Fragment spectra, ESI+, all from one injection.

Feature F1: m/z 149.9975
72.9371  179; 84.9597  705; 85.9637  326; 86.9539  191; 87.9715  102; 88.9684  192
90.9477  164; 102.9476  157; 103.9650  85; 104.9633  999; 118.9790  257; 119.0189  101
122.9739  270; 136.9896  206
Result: Reads as inorganic or metal-containing ion. Eluted at 14.6 min.

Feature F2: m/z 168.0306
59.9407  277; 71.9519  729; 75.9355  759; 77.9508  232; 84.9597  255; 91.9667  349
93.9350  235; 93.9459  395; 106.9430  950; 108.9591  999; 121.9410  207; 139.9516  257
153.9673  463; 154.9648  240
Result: Reads as inorganic or metal-containing ion. Eluted at 14.6 min.

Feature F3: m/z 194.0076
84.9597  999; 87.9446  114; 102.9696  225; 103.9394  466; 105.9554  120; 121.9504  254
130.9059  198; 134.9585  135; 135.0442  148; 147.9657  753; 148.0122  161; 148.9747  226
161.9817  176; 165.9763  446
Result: Reads as inorganic or metal-containing ion. Eluted at 14.6 min.

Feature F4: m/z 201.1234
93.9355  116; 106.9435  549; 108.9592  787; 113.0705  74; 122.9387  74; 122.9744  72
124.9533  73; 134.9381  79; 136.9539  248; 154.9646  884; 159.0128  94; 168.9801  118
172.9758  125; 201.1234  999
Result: Reads as inorganic or metal-containing ion. Eluted at 14.6 min.

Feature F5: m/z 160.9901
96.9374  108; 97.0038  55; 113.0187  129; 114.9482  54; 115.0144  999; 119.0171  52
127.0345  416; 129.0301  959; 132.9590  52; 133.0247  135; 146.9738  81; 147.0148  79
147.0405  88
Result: Reads as magnesium adduct ion (MgC7H5OS+). Eluted at 14.6 min.

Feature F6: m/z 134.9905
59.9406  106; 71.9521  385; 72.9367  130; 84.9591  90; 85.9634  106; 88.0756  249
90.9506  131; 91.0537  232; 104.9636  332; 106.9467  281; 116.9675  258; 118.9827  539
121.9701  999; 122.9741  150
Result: Reads as inorganic or metal-containing ion. Eluted at 14.6 min.

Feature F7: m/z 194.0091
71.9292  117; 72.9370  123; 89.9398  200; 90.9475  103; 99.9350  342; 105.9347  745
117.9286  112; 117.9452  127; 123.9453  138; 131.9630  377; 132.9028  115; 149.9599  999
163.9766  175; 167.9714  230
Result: Reads as inorganic or metal-containing ion. Eluted at 14.6 min.

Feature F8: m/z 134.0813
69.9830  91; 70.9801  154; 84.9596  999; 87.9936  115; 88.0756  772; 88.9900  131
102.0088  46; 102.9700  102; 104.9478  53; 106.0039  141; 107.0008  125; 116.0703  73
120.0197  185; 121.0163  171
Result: Ion C5H12NO3+, likely [M+H]+ of C5H11NO3; structure open. Much of the strong signal is not assigned to this ion. Eluted at 14.6 min.

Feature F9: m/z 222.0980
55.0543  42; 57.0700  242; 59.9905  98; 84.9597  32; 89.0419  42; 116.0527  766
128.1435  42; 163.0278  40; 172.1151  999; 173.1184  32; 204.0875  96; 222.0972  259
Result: [M+H]+ of C9H19NOS2; best candidate, uncertain: hydroxy N,N-dibutylcarbamodithioate, CCCCN(CCCC)C(=S)SO. Class: Organonitrogen compounds. Eluted at 14.6 min.
Possible structures for C9H19NOS2 [M+H]+ (probability): hydroxy N,N-dibutylcarbamodithioate, CCCCN(CCCC)C(=S)SO (0.60); not listed (0.40)
Peak formulas, by exact mass: 55.0543 = C4H7+; 57.0700 = C4H9+; 59.9905 = CH2NS+; 89.0419 = C4H9S+; 116.0527 = C5H10NS+; 128.1435 = C8H18N+ (CH2OS2 lost); 172.1151 = C9H18NS+ (H2OS lost); 204.0875 = C9H18NS2+ (H2O lost); 222.0972 = C9H20NOS2+ precursor

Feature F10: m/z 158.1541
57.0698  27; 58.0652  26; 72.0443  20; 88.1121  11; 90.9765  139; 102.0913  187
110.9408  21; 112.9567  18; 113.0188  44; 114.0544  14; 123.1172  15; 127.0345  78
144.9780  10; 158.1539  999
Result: Best ion formula, uncertain: C9H20NO+. Eluted at 14.6 min.

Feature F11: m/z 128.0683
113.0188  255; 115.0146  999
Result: Composition C4H11NNaO2+; not identified further. This ion alone may not settle the call. Much of the strong signal is not assigned to this ion. Eluted at 14.7 min.

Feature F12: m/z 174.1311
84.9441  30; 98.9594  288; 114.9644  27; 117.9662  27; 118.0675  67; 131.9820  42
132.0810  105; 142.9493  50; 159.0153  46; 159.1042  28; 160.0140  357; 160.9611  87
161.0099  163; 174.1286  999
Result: Losses from the precursor: C4H8 to 118.0675. Eluted at 14.7 min.

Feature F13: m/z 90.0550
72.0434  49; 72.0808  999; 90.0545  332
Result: Composition C3H8NO2+; not identified further. This scan alone may not settle the call. Eluted at 14.7 min.

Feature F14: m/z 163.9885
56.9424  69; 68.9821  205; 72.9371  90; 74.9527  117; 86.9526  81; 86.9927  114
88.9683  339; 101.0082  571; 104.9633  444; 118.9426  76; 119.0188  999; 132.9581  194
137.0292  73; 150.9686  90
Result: Reads as inorganic or metal-containing ion. Eluted at 14.7 min.

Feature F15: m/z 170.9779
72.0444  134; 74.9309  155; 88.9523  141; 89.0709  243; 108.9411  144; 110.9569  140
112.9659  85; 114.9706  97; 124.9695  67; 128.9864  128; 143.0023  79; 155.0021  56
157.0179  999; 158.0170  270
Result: Losses from the precursor: C2H4O2 to 110.9569. Eluted at 14.7 min.

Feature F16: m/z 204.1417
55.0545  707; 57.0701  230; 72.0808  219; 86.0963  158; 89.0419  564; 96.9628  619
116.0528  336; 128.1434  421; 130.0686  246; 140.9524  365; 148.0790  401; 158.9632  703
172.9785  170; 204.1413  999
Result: Best ion formula, uncertain: C10H22NOS+. Eluted at 14.7 min.
Possible structures for C10H21NOS [M+H]+ (probability): O-methyl N,N-dibutylcarbamothioate, CCCCN(CCCC)C(=S)OC (0.38); Pebulate, CCCCN(CC)C(=O)SCCC (0.06); not listed (0.56)
Peak formulas, by exact mass: 55.0545 = C4H7+; 57.0701 = C4H9+; 72.0808 = C4H10N+; 86.0963 = C5H12N+; 89.0419 = C4H9S+; 116.0528 = C5H10NS+ (C5H12O lost); 128.1434 = C8H18N+ (C2H4OS lost); 130.0686 = C6H12NS+ (C4H10O lost); 148.0790 = C6H14NOS+ (C4H8 lost); 204.1413 = C10H22NOS+ precursor

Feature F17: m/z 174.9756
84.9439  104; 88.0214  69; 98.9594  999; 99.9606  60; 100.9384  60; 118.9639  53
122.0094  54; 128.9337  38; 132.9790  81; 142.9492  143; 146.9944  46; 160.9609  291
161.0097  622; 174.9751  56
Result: Reads as inorganic or metal-containing ion. Eluted at 14.7 min.

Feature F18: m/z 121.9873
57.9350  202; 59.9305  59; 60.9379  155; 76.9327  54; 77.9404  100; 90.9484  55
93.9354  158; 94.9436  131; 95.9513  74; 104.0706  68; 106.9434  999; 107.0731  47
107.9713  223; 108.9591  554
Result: Reads as inorganic or metal-containing ion. Eluted at 14.7 min.

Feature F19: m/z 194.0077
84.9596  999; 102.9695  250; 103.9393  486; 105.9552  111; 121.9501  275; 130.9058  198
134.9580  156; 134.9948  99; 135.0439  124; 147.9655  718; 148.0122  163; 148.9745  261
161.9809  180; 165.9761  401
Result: Reads as inorganic or metal-containing ion. Eluted at 14.7 min.

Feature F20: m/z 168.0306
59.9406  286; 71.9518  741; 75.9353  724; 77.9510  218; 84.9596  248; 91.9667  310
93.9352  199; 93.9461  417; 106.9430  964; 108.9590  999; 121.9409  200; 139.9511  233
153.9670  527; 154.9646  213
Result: Reads as inorganic or metal-containing ion. Eluted at 14.7 min.

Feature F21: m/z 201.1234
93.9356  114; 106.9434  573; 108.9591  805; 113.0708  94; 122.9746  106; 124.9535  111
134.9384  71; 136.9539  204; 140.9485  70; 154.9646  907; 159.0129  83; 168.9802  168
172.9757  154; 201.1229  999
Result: Reads as inorganic or metal-containing ion. Eluted at 14.7 min.

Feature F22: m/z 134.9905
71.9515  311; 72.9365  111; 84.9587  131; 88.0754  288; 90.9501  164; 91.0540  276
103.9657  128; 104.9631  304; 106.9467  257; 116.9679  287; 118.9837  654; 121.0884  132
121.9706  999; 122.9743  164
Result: Reads as inorganic or metal-containing ion. Eluted at 14.7 min.

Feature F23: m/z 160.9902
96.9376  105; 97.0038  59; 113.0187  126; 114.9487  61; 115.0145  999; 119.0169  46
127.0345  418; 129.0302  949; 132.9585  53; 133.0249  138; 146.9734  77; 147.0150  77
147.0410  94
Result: Reads as magnesium adduct ion (MgC7H5OS+). Eluted at 14.7 min.

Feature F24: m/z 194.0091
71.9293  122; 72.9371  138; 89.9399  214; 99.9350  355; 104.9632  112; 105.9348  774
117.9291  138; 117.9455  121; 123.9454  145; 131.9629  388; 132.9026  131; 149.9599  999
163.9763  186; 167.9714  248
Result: Reads as inorganic or metal-containing ion. Eluted at 14.7 min.

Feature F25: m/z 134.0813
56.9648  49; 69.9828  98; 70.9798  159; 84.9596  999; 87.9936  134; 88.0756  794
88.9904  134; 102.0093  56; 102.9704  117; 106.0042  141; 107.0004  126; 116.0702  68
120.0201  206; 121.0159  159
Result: Ion C5H12NO3+, likely [M+H]+ of C5H11NO3; structure open. Much of the strong signal is not assigned to this ion. Eluted at 14.7 min.

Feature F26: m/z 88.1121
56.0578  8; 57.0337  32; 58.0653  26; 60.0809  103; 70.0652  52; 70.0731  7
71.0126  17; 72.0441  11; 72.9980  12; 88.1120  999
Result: Ion C5H14N+, likely [M+H]+ of C5H13N; structure open. Class: Organonitrogen compounds. Eluted at 14.7 min.
Possible structures for C5H13N [M+H]+ (probability): N-ethylpropan-1-amine, CCCNCC (0.19); N,N-Diethylmethylamine, CCN(C)CC (0.10); N-ethylpropan-2-amine, CCNC(C)C (0.04); Isoamylamine, CC(C)CCN (0.04); Pentylamine, CCCCCN (0.04); not listed (0.59)
Peak formulas, by exact mass: 58.0653 = C3H8N+ (C2H6 lost); 60.0809 = C3H10N+ (C2H4 lost); 88.1120 = C5H14N+ precursor

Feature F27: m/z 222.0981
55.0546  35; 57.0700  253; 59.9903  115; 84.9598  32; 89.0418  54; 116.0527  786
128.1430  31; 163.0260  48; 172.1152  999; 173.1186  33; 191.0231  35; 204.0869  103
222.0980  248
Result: [M+H]+ of C9H19NOS2; best candidate, uncertain: hydroxy N,N-dibutylcarbamodithioate, CCCCN(CCCC)C(=S)SO. Class: Organonitrogen compounds. Eluted at 14.7 min.
Possible structures for C9H19NOS2 [M+H]+ (probability): hydroxy N,N-dibutylcarbamodithioate, CCCCN(CCCC)C(=S)SO (0.60); not listed (0.40)
Peak formulas, by exact mass: 57.0700 = C4H9+; 59.9903 = CH2NS+; 89.0418 = C4H9S+; 116.0527 = C5H10NS+; 172.1152 = C9H18NS+ (H2OS lost); 204.0869 = C9H18NS2+ (H2O lost); 222.0980 = C9H20NOS2+ precursor

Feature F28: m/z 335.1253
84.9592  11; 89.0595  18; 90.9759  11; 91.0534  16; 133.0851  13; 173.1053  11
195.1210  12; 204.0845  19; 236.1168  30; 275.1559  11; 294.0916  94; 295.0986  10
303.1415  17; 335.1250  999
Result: No annotation. Eluted at 14.7 min.

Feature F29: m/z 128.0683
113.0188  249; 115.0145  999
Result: Composition C4H11NNaO2+; not identified further. This ion alone may not settle the call. Much of the strong signal is not assigned to this ion. Eluted at 14.7 min.

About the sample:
Sample origin: Mus musculus
Acquired on: Q Exactive HF
Study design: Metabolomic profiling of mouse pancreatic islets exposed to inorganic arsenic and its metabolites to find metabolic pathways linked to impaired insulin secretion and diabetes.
Sample: material: pancreatic islets
Title: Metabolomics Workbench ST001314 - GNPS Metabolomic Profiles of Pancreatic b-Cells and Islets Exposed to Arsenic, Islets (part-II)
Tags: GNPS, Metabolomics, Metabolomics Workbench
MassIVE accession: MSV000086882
